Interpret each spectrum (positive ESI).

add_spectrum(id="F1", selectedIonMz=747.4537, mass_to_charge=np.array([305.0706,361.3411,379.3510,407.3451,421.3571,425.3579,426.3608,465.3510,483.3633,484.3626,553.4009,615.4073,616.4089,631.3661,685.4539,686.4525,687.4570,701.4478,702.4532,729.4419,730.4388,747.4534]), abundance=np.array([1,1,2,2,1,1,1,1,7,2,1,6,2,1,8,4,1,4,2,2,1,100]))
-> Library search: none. Formula: undetermined. Precursor loses H2O to 729.4419, CH2O2 to 701.4478, C5H8O4 to 615.4073. Elutes at 4.3 min.

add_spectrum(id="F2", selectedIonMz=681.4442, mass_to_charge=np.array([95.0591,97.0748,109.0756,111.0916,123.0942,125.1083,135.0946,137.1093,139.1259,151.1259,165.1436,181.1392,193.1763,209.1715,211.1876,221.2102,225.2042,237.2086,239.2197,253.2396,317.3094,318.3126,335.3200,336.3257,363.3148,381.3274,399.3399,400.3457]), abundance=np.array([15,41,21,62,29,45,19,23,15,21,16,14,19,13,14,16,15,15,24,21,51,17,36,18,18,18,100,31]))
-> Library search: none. Formula: undetermined. Low-mass fragments fit 111.0916 C6H11N2+, 109.0756 C6H9N2+. Elutes at 4.5 min.

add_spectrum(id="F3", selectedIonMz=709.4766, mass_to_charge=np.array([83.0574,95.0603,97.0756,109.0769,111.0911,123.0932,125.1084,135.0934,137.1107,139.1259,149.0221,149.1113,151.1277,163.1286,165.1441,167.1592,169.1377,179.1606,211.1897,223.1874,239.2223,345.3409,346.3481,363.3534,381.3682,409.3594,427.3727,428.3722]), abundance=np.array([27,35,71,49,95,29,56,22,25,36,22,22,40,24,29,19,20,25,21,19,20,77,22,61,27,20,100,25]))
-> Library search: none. Formula: undetermined. Low-mass fragments fit 111.0911 C6H11N2+, 109.0769 C6H9N2+, 97.0756 C5H9N2+, 95.0603 C5H7N2+. Elutes at 4.8 min.

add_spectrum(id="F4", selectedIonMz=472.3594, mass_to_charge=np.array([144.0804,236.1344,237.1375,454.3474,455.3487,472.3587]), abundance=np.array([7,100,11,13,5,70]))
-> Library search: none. Formula: undetermined. Precursor loses H2O to 454.3474. Low-mass fragments fit 144.0804 C10H10N+. Elutes at 5.0 min.

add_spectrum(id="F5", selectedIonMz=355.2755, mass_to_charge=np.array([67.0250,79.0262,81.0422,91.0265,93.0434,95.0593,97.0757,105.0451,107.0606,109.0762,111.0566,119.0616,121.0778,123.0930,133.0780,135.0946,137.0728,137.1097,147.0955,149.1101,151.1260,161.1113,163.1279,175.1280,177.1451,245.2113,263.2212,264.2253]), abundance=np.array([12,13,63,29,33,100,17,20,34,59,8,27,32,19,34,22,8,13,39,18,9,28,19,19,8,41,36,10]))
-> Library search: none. Formula: undetermined. Low-mass fragments fit 109.0762 C6H9N2+, 107.0606 C6H7N2+, 105.0451 C6H5N2+, 97.0757 C5H9N2+. Elutes at 5.0 min.

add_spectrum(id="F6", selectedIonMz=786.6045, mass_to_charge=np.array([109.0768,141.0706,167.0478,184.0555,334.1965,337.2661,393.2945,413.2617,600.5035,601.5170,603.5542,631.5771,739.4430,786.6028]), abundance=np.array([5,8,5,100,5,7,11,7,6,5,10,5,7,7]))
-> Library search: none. Formula: undetermined. Low-mass fragments fit 141.0706 C11H9+, 109.0768 C6H9N2+. Elutes at 6.8 min.

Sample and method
Organism: Dacrymyces chrysospermus
MS platform: impact HD
Sample: material: mushroom fruiting body tissue; setting: wild collected, mushroom festival, rural; extract: methanol
Data set: Mount Pisgah Mushrooms 2019 Samples
